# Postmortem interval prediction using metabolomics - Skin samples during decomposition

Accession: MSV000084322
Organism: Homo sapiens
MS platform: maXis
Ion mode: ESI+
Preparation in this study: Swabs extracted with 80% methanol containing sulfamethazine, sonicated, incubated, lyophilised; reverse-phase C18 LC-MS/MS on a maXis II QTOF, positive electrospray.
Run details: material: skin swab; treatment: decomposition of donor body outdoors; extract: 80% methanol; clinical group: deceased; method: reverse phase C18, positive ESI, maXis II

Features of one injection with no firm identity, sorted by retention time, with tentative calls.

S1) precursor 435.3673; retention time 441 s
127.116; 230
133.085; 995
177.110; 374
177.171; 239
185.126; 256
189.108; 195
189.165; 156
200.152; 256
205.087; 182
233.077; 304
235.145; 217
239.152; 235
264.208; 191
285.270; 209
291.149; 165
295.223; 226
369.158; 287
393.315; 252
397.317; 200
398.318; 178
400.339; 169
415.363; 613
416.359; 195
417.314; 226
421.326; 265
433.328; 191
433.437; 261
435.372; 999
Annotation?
Mass differences fit HF to 415.363.

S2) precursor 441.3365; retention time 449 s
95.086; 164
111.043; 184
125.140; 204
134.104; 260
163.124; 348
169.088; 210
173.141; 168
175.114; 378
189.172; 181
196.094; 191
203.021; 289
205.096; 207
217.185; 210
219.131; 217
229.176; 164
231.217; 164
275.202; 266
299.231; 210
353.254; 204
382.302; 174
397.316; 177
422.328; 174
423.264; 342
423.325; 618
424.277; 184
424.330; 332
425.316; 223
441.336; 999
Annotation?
Mass differences fit H2O to 423.325.

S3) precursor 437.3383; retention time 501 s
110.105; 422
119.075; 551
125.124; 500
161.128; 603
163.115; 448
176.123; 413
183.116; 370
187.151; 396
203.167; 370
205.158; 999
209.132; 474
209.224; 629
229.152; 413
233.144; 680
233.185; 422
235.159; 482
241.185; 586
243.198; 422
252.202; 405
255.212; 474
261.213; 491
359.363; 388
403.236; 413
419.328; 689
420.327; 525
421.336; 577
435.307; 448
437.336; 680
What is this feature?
Best ion formula, uncertain: C28H46NaO2+. Another ion of the same compound would help confirm this. Much of the strong signal is not assigned to this ion.

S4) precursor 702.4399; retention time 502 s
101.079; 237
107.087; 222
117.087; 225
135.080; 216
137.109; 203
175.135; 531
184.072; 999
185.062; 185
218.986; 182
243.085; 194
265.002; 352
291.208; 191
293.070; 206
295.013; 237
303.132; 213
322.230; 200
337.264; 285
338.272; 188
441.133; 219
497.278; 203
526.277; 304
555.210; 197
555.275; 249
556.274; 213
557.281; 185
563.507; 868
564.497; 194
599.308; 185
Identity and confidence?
Low-mass fragments fit 137.109 C8H13N2+, 107.087 C8H11+.

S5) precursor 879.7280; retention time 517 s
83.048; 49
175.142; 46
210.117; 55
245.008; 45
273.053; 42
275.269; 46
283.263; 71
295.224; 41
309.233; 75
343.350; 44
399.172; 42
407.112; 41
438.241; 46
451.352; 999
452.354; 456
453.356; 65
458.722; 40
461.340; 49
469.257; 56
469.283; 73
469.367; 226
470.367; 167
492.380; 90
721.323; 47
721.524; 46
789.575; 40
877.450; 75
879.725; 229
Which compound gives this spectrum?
Best ion formula, uncertain: C58H96NaO4+. A better scan would help confirm this.
Fragment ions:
283.263 = C18H35O2+
451.352 = C29H48NaO2+
879.725 = C58H96NaO4+ (precursor)
Structure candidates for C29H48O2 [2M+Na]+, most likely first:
CCC(CCC(C)C1CCC2C3C(=O)C=C4CC(O)CCC4(C)C3CCC12C)C(C)C: 0.20
6alpha-hydroxystigmast-4-en-3-one, CCC(CCC(C)C1CCC2C3CC(O)C4=CC(=O)CCC4(C)C3CCC12C)C(C)C: 0.13
CC(C)CCCC(C)C1CCC2(C)C3=C(CCC12C)C1(C)CCC(O)C(C)C1CC3=O: 0.03
something else: 0.64
